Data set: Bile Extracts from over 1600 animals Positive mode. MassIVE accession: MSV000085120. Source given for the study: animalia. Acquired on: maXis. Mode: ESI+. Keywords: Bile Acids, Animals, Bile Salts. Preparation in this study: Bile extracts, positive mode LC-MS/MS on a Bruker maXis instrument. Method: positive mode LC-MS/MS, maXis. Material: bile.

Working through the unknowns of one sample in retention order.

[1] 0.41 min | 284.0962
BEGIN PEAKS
110.0330 <0.054>
112.0527 <0.055>
114.0673 <0.051>
135.0302 <0.097> C5H3N4O+
137.0449 <0.119>
140.0699 <0.118> C7H10NO2+
142.1198 <0.053>
144.8923 <0.050>
152.0187 <0.148>
152.0579 <1.000>
153.0434 <0.139>
153.0612 <0.145>
153.1004 <0.050>
185.0968 <0.064>
190.9688 <0.058>
196.1092 <0.051> C9H14N3O2+ (CN2O3 lost)
204.1195 <0.057>
237.0968 <0.051>
END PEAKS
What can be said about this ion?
Likely formula C10H13N5O5 ([M+H]+, ion C10H14N5O5+). This scan alone may not settle the call.
Candidates for C10H13N5O5 [M+H]+, with the chance of each: Guanosine, Nc1nc2c(ncn2C2OC(CO)C(O)C2O)c(=O)[nH]1: 0.35; not listed: 0.65

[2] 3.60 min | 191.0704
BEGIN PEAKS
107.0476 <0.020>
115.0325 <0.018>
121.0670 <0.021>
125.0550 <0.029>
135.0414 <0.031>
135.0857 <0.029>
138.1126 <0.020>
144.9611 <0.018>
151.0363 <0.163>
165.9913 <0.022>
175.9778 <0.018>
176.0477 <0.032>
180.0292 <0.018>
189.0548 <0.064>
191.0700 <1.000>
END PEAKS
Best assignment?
Tentative composition C11H11O3+.

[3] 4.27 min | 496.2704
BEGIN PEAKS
126.0231 <0.577> C2H8NO3S+
157.1003 <0.139> C12H13+
159.1194 <0.153> C9H19S+
183.1165 <0.151> C14H15+
185.1332 <0.167> C14H17+
199.1481 <0.418> C15H19+
208.0622 <0.639> C7H14NO4S+
209.1332 <0.486> C16H17+
211.1484 <0.228> C16H19+
213.1649 <0.333>
225.1675 <0.194> C14H25S+
227.1462 <0.562> C13H23OS+
227.1807 <0.329>
241.1940 <0.209> C18H25+
319.2408 <0.519> C24H31+
337.2512 <1.000> C24H33O+
462.2637 <0.822>
463.2709 <0.223>
END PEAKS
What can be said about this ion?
[M+H-H2O]+ of C26H43NO7S; probably CC(CCC(=O)NCCS(=O)(=O)O)C1CCC2C3C(O)CC4CC(O)CCC4(C)C3CC(=O)C12C or a near isomer.

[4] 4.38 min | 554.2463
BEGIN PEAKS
107.0880 <0.024>
184.0694 <0.019>
295.1377 <0.021> C12H23O8+
309.1244 <0.026> C18H17N2O3+
310.1590 <0.023>
311.1416 <0.020> C23H19O+
367.1478 <0.023> C17H23N2O7+
484.2544 <0.035>
500.2038 <0.039> C25H30N3O8+ (C4H6 lost)
501.2225 <0.019> C26H33N2O8+ (C3H3N lost)
502.2661 <0.024>
518.1807 <0.043>
518.2278 <0.029> C29H32N3O6+ (2 H2O lost)
523.6973 <0.019>
536.1481 <0.021>
536.2319 <0.110>
537.2515 <0.021>
554.2454 <1.000> precursor
END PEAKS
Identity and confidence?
Tentative composition C29H36N3O8+. This scan alone may not settle the call.

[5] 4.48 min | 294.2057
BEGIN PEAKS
105.0702 <0.035>
121.0654 <1.000> C8H9O+
122.0693 <0.101>
135.0820 <0.355>
136.0797 <0.036>
149.0608 <0.032>
149.0976 <0.204>
191.1434 <0.153> C13H19O+
208.1712 <0.060>
276.1931 <0.030>
END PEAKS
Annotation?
Ion formula C17H28NO3+; adduct and structure open. This scan alone may not settle the call.

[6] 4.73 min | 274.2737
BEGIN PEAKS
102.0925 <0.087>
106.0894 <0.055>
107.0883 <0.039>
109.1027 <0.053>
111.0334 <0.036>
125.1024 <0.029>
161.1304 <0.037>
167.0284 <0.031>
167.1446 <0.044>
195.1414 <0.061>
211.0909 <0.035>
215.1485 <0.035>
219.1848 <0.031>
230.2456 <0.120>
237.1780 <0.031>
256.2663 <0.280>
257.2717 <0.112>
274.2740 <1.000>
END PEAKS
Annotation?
Likely formula C16H35NO2 ([M+H]+, ion C16H36NO2+).

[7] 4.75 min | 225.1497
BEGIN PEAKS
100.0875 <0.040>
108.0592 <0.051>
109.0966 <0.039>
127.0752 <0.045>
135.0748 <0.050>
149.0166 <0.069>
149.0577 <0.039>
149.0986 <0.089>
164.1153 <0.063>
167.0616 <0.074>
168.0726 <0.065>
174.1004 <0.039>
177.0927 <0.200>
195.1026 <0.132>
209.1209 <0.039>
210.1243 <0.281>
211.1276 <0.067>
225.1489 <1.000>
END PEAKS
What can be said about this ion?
Ion formula C13H21O3+; adduct and structure open. This scan alone may not settle the call.

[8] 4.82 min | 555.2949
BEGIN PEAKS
457.3217 <0.107>
458.3268 <0.031>
475.2065 <0.034>
475.3368 <1.000> C27H48NaO5+ (SO3 lost)
476.3420 <0.353>
477.3539 <0.041>
555.2876 <0.030>
END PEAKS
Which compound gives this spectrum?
Tentatively CC(CCCC(C)(O)COS(=O)(=O)O)C1CCC2C3C(O)CC4CC(O)CCC4(C)C3CC(O)C12C or a related isomer (C27H48O8S, [M+Na]+). Class: Steroids and steroid derivatives. This scan alone may not settle the call.

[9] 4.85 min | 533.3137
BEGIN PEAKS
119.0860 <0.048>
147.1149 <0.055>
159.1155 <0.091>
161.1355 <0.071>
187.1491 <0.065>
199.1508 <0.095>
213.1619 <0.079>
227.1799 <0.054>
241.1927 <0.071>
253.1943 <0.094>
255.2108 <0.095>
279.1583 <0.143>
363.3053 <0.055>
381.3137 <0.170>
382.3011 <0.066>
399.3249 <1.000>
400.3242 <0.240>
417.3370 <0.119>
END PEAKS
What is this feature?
Ion formula C27H49O8S+; adduct and structure open. Much of the strong signal is not assigned to this ion.

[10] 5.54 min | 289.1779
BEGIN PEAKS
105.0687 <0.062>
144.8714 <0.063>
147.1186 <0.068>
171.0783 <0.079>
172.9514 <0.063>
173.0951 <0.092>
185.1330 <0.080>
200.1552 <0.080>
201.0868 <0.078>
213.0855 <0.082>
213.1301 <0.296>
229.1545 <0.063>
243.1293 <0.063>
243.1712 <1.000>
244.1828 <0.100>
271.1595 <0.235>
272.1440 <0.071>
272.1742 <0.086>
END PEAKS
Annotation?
Precursor loses CH2O2 to 243.1712. No formula scored well. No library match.

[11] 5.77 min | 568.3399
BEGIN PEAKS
104.1076 <0.236> C5H14NO+
125.0021 <0.044>
146.9789 <0.039>
184.0189 <0.035>
184.0735 <1.000> C5H15NO4P+
185.0755 <0.108>
507.2472 <0.096>
568.3453 <0.063> precursor
END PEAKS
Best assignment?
Likely the lipid LPC 22:6 (C30H50NO7P, [M+H]+).

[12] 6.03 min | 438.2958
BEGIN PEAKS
115.0767 <0.048>
136.0179 <0.046>
155.0037 <0.056>
179.1063 <0.039>
184.0729 <0.105> C5H15NO4P+
266.2838 <1.000> C18H36N+
267.2552 <0.049>
267.2880 <0.199>
284.2932 <0.203> C18H38NO+
293.1620 <0.050>
321.1456 <0.060>
345.1982 <0.042>
363.2104 <0.046>
395.1952 <0.039>
419.2747 <0.040>
435.2418 <0.046>
436.2933 <0.041>
438.2938 <0.083> precursor
END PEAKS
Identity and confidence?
Tentatively the lipid LPE O-16:1 (C21H44NO6P, [M+H]+).

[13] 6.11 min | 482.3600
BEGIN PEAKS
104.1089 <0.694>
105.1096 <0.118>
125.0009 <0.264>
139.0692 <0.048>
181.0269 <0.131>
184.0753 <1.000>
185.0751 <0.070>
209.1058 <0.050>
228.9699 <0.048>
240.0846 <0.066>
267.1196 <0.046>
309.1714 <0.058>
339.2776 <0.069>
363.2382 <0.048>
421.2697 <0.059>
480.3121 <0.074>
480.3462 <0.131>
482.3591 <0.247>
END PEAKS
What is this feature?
Ion formula C24H53NO6P+; adduct and structure open.

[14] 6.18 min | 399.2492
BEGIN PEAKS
98.9840 <1.000> H4O4P+
101.0956 <0.089> C6H13O+
107.0847 <0.139> C8H11+
109.1048 <0.107>
121.0995 <0.081> C9H13+
125.0017 <0.360>
137.0471 <0.079>
142.9969 <0.224>
143.0132 <0.283>
161.0242 <0.089>
199.0721 <0.985> C6H16O5P+
200.0775 <0.088>
243.1049 <0.074>
299.1606 <0.213> C12H28O6P+
333.2716 <0.096>
335.1859 <0.078>
343.1674 <0.116>
399.2433 <0.114>
END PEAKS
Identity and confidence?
Tentatively Tri(butoxyethyl)phosphate, CCCCOCCOP(=O)(OCCOCCCC)OCCOCCCC (C18H39O7P, [M+H]+). Class: Organic phosphoric acids and derivatives.
Candidates for C18H39O7P [M+H]+, with the chance of each: Tri(butoxyethyl)phosphate, CCCCOCCOP(=O)(OCCOCCCC)OCCOCCCC: 0.65; tris[1-(2-methylpropoxy)ethyl] phosphate, CC(C)COC(C)OP(=O)(OC(C)OCC(C)C)OC(C)OCC(C)C: 0.19; not listed: 0.16

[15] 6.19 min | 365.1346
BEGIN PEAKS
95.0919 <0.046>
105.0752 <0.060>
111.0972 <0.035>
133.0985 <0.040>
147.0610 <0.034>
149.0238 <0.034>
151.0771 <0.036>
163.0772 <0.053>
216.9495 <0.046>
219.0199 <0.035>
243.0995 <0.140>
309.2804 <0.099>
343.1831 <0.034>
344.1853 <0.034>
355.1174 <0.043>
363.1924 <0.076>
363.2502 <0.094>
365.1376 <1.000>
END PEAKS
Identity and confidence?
Tentative composition C20H22NaO5+. This scan alone may not settle the call.

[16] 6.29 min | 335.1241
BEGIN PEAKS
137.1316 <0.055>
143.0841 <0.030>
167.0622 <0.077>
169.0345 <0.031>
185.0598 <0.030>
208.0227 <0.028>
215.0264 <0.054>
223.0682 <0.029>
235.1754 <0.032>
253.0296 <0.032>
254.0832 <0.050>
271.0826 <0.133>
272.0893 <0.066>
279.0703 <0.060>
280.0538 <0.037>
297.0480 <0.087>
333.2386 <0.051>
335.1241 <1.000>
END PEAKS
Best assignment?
Tentative composition C19H20NaO4+. This ion alone may not settle the call.

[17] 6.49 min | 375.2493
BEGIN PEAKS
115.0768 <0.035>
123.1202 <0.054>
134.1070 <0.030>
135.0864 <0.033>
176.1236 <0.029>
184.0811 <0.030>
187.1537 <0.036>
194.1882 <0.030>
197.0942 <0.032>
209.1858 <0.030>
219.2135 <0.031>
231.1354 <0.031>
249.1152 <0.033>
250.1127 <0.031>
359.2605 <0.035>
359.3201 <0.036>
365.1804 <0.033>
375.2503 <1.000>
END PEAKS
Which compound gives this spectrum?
Tentative composition C23H35O4+. This scan alone may not settle the call.

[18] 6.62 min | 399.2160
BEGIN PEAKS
95.0849 <0.050> C7H11+
109.0243 <0.059>
109.0984 <0.091>
121.1058 <0.068>
135.1183 <0.052>
149.1380 <0.056>
158.0028 <0.165>
159.0102 <1.000> C6H7O3S+
159.1227 <0.061>
160.0095 <0.061>
263.1971 <0.116> C15H28NaO2+
289.2141 <0.070>
305.2522 <0.051>
312.1775 <0.084>
313.1780 <0.632>
314.1838 <0.133>
315.1729 <0.113>
399.2122 <0.402> precursor
END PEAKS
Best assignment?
Tentative composition C19H36NaO5S+. This scan alone may not settle the call.

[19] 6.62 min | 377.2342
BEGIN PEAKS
105.0013 <0.443> C3H5O2S+
119.0171 <1.000> C4H7O2S+
120.0187 <0.089>
121.0085 <0.031>
191.0364 <0.039>
355.2185 <0.046>
375.2542 <0.040>
END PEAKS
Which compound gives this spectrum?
Likely formula C19H36O5S ([M+H]+, ion C19H37O5S+). Class: Carboxylic acids and derivatives. This scan alone may not settle the call.

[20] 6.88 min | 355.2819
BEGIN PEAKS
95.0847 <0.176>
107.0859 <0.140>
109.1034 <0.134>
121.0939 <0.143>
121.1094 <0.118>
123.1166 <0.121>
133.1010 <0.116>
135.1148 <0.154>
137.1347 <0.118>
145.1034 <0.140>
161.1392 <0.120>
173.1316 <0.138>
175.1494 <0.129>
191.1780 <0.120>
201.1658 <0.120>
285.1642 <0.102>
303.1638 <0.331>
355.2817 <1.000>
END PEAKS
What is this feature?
Ion formula C21H39O4+; adduct and structure open. This scan alone may not settle the call.

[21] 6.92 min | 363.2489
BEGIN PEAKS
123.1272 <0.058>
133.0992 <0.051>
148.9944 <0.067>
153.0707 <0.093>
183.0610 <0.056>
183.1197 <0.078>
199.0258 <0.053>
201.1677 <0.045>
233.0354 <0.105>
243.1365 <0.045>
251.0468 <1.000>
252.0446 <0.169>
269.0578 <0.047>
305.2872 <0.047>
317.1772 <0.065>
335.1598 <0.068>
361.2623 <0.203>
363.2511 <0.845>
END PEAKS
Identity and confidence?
Tentative composition C20H36NaO4+. This scan alone may not settle the call. Much of the strong signal is not assigned to this ion.

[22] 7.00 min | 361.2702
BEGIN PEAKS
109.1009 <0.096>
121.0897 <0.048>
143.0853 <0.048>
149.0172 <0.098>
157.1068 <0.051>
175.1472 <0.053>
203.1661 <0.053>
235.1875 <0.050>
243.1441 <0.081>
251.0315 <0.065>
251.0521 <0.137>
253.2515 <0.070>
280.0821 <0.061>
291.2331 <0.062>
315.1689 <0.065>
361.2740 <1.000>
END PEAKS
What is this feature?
Tentative composition C23H37O3+. May be an in-source fragment.

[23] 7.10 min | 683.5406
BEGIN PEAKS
184.0747 <0.113>
331.2079 <0.059>
343.1848 <0.085>
349.2730 <0.074>
350.2748 <0.116>
351.2302 <0.099>
351.2758 <0.071> C18H39O6+
353.2645 <1.000> C19H38NaO4+
354.2723 <0.250>
355.2672 <0.083>
361.2701 <0.230>
363.2538 <0.101> C22H35O4+
363.2800 <0.141>
364.2911 <0.052>
365.2670 <0.065>
367.2158 <0.050>
369.2283 <0.062>
427.2271 <0.045>
END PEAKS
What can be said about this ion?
Ion formula C38H76NaO8+; adduct and structure open. This scan alone may not settle the call.

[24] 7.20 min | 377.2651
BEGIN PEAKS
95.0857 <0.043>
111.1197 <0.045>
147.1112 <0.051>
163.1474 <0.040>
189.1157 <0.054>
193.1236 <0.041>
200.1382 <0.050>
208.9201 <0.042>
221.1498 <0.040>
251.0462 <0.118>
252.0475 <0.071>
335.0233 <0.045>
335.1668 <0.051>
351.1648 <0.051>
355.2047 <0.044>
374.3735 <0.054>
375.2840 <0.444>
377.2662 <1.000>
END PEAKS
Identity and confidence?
Small ions: 147.1112 C6H15N2O2+, 95.0857 C7H11+. No formula scored well. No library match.

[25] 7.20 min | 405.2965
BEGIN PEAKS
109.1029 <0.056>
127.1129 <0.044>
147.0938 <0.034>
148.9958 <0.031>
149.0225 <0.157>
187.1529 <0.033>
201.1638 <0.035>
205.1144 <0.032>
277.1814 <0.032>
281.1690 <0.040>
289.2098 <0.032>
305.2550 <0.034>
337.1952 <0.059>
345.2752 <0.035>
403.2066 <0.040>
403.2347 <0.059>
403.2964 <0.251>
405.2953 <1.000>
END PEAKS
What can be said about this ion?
Precursor loses C2H4O2 to 345.2752. Small ions: 127.1129 C8H15O+. No formula scored well. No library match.
